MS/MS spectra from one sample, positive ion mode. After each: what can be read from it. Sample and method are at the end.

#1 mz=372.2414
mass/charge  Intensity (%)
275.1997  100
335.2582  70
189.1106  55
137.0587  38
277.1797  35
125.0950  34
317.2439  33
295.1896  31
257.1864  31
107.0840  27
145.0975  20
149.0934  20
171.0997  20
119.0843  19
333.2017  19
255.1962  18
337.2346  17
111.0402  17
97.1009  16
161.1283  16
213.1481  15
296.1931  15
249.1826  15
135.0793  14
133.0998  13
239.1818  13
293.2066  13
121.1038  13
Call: Small ions: 119.0843 C9H11+, 97.1009 C7H13+. RT = 341 s

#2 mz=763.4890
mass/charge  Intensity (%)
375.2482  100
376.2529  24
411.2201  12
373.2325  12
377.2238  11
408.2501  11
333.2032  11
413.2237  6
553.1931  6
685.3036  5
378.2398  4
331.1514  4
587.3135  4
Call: Ion formula probably C43H72O9P+. RT = 345 s

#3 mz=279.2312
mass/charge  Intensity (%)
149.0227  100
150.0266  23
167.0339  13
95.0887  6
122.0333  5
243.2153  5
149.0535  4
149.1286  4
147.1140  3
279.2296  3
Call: Ion formula probably C18H31O2+. The call may need more than this one scan. Some main peaks are unassigned, so the spectrum may be mixed. RT = 356 s

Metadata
Organism: Alcyonacea (coral)
Acquired on: maXis 4G
Preparation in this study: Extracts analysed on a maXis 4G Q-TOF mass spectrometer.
Study design: Extracts of coral samples and some cyanobacterial collections were profiled by LC-MS/MS for a GNPS molecular networking survey.
Method: maXis 4G, LC-MS/MS
Material: coral extract
Project: SIO coral
Keywords: coral
